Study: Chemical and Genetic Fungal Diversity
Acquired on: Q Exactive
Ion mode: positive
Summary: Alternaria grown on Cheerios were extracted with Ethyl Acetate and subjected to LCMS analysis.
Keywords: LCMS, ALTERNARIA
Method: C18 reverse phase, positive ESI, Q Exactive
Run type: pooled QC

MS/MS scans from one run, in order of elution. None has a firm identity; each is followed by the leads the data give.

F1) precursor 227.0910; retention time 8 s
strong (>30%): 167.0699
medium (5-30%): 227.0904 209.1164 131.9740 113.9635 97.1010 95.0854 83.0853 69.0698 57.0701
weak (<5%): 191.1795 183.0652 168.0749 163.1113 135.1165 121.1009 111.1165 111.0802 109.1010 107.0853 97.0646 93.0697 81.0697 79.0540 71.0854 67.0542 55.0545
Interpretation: Ion C11H15O5+, likely [M+H]+ of C11H14O5; structure open. Confidence 0.75.
Fragment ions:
- 55.0545 = C4H7+ (C7H8O5 lost)
- 57.0701 = C4H9+ (C7H6O5 lost)
- 69.0698 = C5H9+ (C6H6O5 lost)
- 81.0697 = C6H9+ (C5H6O5 lost)
- 83.0853 = C6H11+ (C5H4O5 lost)
- 95.0854 = C7H11+ (C4H4O5 lost)
- 97.1010 = C7H13+ (C4H2O5 lost)
- 167.0699 = C9H11O3+ (C2H4O2 lost)
- 227.0904 = precursor

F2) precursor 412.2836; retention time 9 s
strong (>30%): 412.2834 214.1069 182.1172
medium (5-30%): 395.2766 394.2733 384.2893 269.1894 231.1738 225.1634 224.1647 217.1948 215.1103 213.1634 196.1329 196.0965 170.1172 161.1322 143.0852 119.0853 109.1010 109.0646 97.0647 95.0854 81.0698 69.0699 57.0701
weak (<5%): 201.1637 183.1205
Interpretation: Ion formula C26H38NO3+; adduct and structure open. Confidence 0.99.
Fragment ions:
- 57.0701 = C4H9+
- 69.0699 = C5H9+
- 81.0698 = C6H9+
- 95.0854 = C7H11+
- 97.0647 = C6H9O+
- 109.0646 = C7H9O+
- 109.1010 = C8H13+
- 119.0853 = C9H11+
- 143.0852 = C11H11+
- 161.1322 = C12H17+
- 170.1172 = C9H16NO2+
- 182.1172 = C10H16NO2+
- 196.0965 = C10H14NO3+
- 196.1329 = C11H18NO2+
- 201.1637 = C15H21+
- 213.1634 = C16H21+ (C10H17NO3 lost)
- 217.1948 = C16H25+ (C10H13NO3 lost)
- 224.1647 = C13H22NO2+ (C13H16O lost)
- 225.1634 = C17H21+ (C9H17NO3 lost)
- 231.1738 = C16H23O+ (C10H15NO2 lost)
- 269.1894 = C19H25O+ (C7H13NO2 lost)
- 384.2893 = C25H38NO2+ (CO lost)
- 394.2733 = C26H36NO2+ (H2O lost)
- 412.2834 = precursor

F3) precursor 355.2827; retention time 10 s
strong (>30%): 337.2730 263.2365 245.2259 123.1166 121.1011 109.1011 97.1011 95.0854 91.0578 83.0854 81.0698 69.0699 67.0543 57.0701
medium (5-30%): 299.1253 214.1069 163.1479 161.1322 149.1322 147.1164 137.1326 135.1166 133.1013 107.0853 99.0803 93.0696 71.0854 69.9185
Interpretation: Ion C21H39O4+, likely [M+H]+ of C21H38O4; structure open. Confidence 0.96.
Fragment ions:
- 57.0701 = C4H9+
- 67.0543 = C5H7+
- 69.0699 = C5H9+
- 71.0854 = C5H11+
- 81.0698 = C6H9+
- 83.0854 = C6H11+
- 93.0696 = C7H9+
- 95.0854 = C7H11+
- 97.1011 = C7H13+
- 99.0803 = C6H11O+
- 107.0853 = C8H11+
- 109.1011 = C8H13+
- 121.1011 = C9H13+
- 123.1166 = C9H15+
- 133.1013 = C10H13+
- 135.1166 = C10H15+
- 137.1326 = C10H17+
- 147.1164 = C11H15+
- 149.1322 = C11H17+
- 161.1322 = C12H17+ (C9H22O4 lost)
- 163.1479 = C12H19+ (C9H20O4 lost)
- 245.2259 = C18H29+ (C3H10O4 lost)
- 263.2365 = C18H31O+ (C3H8O3 lost)
- 337.2730 = C21H37O3+ (H2O lost)

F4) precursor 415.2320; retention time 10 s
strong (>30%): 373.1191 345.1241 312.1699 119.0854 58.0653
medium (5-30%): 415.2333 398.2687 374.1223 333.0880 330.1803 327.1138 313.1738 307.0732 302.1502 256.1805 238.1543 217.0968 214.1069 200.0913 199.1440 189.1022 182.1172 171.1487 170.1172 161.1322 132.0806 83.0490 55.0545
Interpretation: [M+H]+ of C22H30N4O4; a weak lead is Tentoxin, CC(C)CC1NC(=O)C(C)N(C)C(=O)CNC(=O)C(=Cc2ccccc2)N(C)C1=O or something close to it. Confidence 0.68.
Fragment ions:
- 55.0545 = C4H7+
- 58.0653 = C3H8N+
- 83.0490 = C5H7O+
- 119.0854 = C9H11+
- 132.0806 = C9H10N+
- 161.1322 = C12H17+
- 170.1172 = C9H16NO2+
- 171.1487 = C9H19N2O+
- 182.1172 = C10H16NO2+
- 189.1022 = C11H13N2O+
- 199.1440 = C10H19N2O2+
- 200.0913 = C9H14NO4+
- 214.1069 = C10H16NO4+
- 217.0968 = C12H13N2O2+ (C10H18N2O2 lost)
- 238.1543 = C12H20N3O2+ (C10H11NO2 lost)
- 256.1805 = C16H22N3+ (C6H9NO4 lost)
- 302.1502 = C16H20N3O3+ (C6H11NO lost)
- 312.1699 = C18H22N3O2+ (C4H9NO2 lost)
- 330.1803 = C18H24N3O3+ (C4H7NO lost)
- 415.2333 = precursor
Chance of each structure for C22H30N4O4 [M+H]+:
- Tentoxin, CC(C)CC1NC(=O)C(C)N(C)C(=O)CNC(=O)C(=Cc2ccccc2)N(C)C1=O (68%)
- CC(C)CC1NC(=O)C(=Cc2ccccc2)N(C)C(=O)CNC(=O)C(C)N(C)C1=O (3%)
- other (29%)

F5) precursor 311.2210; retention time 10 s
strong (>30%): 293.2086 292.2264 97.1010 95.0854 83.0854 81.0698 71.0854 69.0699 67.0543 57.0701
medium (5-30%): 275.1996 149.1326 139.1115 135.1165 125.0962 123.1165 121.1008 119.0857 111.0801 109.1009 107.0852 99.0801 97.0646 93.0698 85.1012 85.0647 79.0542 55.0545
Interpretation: Ion formula C18H31O4+; adduct and structure open. Confidence 1.00.
Fragment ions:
- 55.0545 = C4H7+
- 57.0701 = C4H9+
- 67.0543 = C5H7+
- 69.0699 = C5H9+
- 71.0854 = C5H11+
- 79.0542 = C6H7+
- 81.0698 = C6H9+
- 83.0854 = C6H11+
- 85.0647 = C5H9O+
- 85.1012 = C6H13+
- 93.0698 = C7H9+
- 95.0854 = C7H11+
- 97.0646 = C6H9O+
- 97.1010 = C7H13+
- 99.0801 = C6H11O+
- 107.0852 = C8H11+
- 109.1009 = C8H13+
- 111.0801 = C7H11O+
- 119.0857 = C9H11+ (C9H20O4 lost)
- 121.1008 = C9H13+ (C9H18O4 lost)
- 123.1165 = C9H15+ (C9H16O4 lost)
- 125.0962 = C8H13O+ (C10H18O3 lost)
- 135.1165 = C10H15+ (C8H16O4 lost)
- 139.1115 = C9H15O+ (C9H16O3 lost)
- 149.1326 = C11H17+ (C7H14O4 lost)
- 275.1996 = C18H27O2+ (2 H2O lost)

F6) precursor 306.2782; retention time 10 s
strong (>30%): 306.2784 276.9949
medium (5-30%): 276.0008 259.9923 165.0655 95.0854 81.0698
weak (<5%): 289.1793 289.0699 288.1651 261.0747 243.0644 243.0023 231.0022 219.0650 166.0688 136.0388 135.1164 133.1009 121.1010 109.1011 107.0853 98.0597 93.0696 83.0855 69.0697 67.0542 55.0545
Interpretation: Best ion formula, uncertain: C20H36NO+.

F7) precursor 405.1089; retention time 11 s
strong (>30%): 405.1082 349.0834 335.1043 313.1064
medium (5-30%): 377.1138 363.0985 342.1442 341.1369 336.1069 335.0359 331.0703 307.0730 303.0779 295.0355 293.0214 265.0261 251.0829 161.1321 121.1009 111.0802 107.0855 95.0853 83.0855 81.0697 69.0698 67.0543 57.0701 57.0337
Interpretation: Neutral losses: CO to 377.1138, C2H2O to 363.0985. Candidate ion formulas, none certain: C20H22O7P+, score 0.82; C21H22ClO6+, score 0.12. If right, neutral C20H21O7P, [M+H]+. Assuming C20H22O7P+: peaks explained: 377.1138 C19H22O6P+, 363.0985 C18H20O6P+, 349.0834 C17H18O6P+, 335.1043 C17H20O5P+, 307.0730 C15H16O5P+, 303.0779 C16H16O4P+, 295.0355 C13H12O6P+, 293.0214 C13H10O6P+, 265.0261 C12H10O5P+, 251.0829 C13H16O3P+, 161.1321 C12H17+, 121.1009 C9H13+, 111.0802 C7H11O+, 107.0855 C8H11+, 95.0853 C7H11+, 83.0855 C6H11+, 81.0697 C6H9+, 69.0698 C5H9+, 67.0543 C5H7+, 57.0701 C4H9+, 57.0337 C3H5O+.

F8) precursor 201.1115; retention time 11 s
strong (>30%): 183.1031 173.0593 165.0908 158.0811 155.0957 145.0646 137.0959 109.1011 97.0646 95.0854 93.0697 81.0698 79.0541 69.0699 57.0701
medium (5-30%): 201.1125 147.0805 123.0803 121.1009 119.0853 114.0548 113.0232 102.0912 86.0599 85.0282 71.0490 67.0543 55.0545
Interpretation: Ion C10H17O4+, likely [M+H]+ of C10H16O4; structure open. Confidence 0.86.
Fragment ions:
- 55.0545 = C4H7+ (C6H10O4 lost)
- 57.0701 = C4H9+ (C6H8O4 lost)
- 67.0543 = C5H7+ (C5H10O4 lost)
- 69.0699 = C5H9+ (C5H8O4 lost)
- 71.0490 = C4H7O+ (C6H10O3 lost)
- 79.0541 = C6H7+ (C4H10O4 lost)
- 81.0698 = C6H9+ (C4H8O4 lost)
- 85.0282 = C4H5O2+ (C6H12O2 lost)
- 93.0697 = C7H9+ (C3H8O4 lost)
- 95.0854 = C7H11+ (C3H6O4 lost)
- 97.0646 = C6H9O+ (C4H8O3 lost)
- 109.1011 = C8H13+ (C2H4O4 lost)
- 113.0232 = C5H5O3+ (C5H12O lost)
- 119.0853 = C9H11+ (CH6O4 lost)
- 121.1009 = C9H13+ (CH4O4 lost)
- 123.0803 = C8H11O+ (C2H6O3 lost)
- 137.0959 = C9H13O+ (CH2O2 + H2O lost)
- 147.0805 = C10H11O+ (3 H2O lost)
- 165.0908 = C10H13O2+ (2 H2O lost)
- 201.1125 = precursor

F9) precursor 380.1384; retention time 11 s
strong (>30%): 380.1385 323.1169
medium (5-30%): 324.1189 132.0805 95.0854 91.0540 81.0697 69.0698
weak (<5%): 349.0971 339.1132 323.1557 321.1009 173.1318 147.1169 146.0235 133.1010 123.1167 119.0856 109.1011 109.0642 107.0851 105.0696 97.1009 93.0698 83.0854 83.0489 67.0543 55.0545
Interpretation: [M+H]+ of C24H17N3O2, probably Benzomalvin B, CN1C(=O)c2ccccc2-n2c(nc3ccccc3c2=O)C1=Cc1ccccc1. Confidence 0.82.
Fragment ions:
- 67.0543 = C5H7+
- 81.0697 = C6H9+
- 91.0540 = C7H7+ benzyl/tropylium
- 132.0805 = C9H10N+
- 321.1009 = C22H13N2O+ (C2H5NO lost)
- 323.1169 = C22H15N2O+ (C2H3NO lost)
- 339.1132 = C22H15N2O2+ (C2H3N lost)
- 349.0971 = C23H13N2O2+ (CH5N lost)
- 380.1385 = precursor
Chance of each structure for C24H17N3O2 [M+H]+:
- Benzomalvin B, CN1C(=O)c2ccccc2-n2c(nc3ccccc3c2=O)C1=Cc1ccccc1 (82%)
- other (18%)

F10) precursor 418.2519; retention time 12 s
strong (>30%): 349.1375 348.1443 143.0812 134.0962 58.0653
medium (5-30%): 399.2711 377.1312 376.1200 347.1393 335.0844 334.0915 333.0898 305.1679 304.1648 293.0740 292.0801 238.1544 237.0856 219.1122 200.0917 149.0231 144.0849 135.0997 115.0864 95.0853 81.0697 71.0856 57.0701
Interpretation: Small ions: 143.0812 C6H11N2O2+, 134.0962 C9H12N+, 115.0864 C5H11N2O+, 95.0853 C7H11+, 81.0697 C6H9+, 71.0856 C5H11+, 58.0653 C3H8N+, 57.0701 C4H9+.

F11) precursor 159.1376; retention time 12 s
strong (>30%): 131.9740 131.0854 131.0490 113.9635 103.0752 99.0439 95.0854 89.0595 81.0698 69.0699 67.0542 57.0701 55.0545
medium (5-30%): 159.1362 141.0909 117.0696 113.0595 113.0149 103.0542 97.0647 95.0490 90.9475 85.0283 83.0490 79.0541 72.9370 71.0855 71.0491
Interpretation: Ion C9H19O2+, likely [M+H]+ of C9H18O2; structure open.

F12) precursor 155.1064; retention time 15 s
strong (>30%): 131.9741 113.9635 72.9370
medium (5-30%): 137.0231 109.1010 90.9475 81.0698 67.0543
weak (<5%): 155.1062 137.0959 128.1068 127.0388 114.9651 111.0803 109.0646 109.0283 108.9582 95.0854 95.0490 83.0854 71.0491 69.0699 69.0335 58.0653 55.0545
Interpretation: Ion C9H15O2+, likely [M+H]+ of C9H14O2; structure open. Some main peaks are unassigned, so the spectrum may be mixed.

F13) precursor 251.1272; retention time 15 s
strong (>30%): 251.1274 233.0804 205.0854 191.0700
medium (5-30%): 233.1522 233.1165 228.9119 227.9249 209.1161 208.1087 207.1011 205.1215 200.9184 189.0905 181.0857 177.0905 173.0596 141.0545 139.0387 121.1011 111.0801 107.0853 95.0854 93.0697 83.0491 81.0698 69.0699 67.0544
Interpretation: Ion C14H19O4+, likely [M+H]+ of C14H18O4; structure open. Confidence 0.84.
Fragment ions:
- 67.0544 = C5H7+ (C9H12O4 lost)
- 69.0699 = C5H9+ (C9H10O4 lost)
- 81.0698 = C6H9+ (C8H10O4 lost)
- 83.0491 = C5H7O+ (C9H12O3 lost)
- 93.0697 = C7H9+ (C7H10O4 lost)
- 95.0854 = C7H11+ (C7H8O4 lost)
- 107.0853 = C8H11+ (C6H8O4 lost)
- 111.0801 = C7H11O+ (C7H8O3 lost)
- 121.1011 = C9H13+ (C5H6O4 lost)
- 139.0387 = C7H7O3+ (C7H12O lost)
- 141.0545 = C7H9O3+ (C7H10O lost)
- 173.0596 = C11H9O2+ (C3H10O2 lost)
- 177.0905 = C11H13O2+ (C3H6O2 lost)
- 181.0857 = C10H13O3+ (C4H6O lost)
- 189.0905 = C12H13O2+ (C2H6O2 lost)
- 191.0700 = C11H11O3+ (C3H8O lost)
- 205.0854 = C12H13O3+ (C2H6O lost)
- 205.1215 = C13H17O2+ (CH2O2 lost)
- 207.1011 = C12H15O3+ (C2H4O lost)
- 208.1087 = C12H16O3+•
- 209.1161 = C12H17O3+ (C2H2O lost)
- 233.1165 = C14H17O3+ (H2O lost)
- 251.1274 = precursor

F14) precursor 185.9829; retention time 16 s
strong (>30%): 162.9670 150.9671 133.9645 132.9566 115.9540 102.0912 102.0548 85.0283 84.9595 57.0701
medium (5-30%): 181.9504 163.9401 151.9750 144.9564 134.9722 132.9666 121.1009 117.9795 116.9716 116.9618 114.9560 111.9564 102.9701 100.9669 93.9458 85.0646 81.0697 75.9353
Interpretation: Likely inorganic or metal-containing ion. This scan alone may not settle the call. Confidence 0.78.

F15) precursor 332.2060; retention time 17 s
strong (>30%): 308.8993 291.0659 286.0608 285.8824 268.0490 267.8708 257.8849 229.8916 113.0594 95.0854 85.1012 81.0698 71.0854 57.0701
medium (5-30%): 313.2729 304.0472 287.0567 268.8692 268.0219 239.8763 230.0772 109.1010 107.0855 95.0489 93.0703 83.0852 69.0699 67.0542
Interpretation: Best ion formula, uncertain: C16H30NO6+. This scan alone may not settle the call.

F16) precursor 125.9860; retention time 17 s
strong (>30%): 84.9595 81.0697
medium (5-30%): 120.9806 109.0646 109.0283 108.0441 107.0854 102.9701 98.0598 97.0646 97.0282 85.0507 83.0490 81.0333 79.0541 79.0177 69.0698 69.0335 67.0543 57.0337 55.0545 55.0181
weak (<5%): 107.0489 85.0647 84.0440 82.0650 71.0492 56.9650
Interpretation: Likely calcium adduct ion: CaC3H4NO2+. Confidence 0.67.

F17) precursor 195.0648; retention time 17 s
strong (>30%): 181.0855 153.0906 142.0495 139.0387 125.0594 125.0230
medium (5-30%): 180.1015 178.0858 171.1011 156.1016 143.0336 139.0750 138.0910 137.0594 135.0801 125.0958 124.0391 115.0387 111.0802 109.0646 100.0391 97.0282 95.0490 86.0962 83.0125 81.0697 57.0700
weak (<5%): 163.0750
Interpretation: Ion C10H11O4+, likely [M+H]+ of C10H10O4; structure open. Some main peaks are unassigned, so the spectrum may be mixed.

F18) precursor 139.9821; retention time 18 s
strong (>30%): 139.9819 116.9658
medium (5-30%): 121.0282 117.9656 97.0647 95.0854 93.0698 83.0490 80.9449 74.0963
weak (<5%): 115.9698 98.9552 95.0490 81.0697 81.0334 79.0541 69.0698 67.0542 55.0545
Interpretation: No confident match or formula.

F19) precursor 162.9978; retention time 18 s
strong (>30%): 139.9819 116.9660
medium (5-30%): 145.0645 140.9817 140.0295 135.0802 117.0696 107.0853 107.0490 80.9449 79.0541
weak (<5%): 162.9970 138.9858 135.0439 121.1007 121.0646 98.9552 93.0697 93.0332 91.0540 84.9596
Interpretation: Likely inorganic or metal-containing ion. This scan alone may not settle the call. Confidence 0.78.
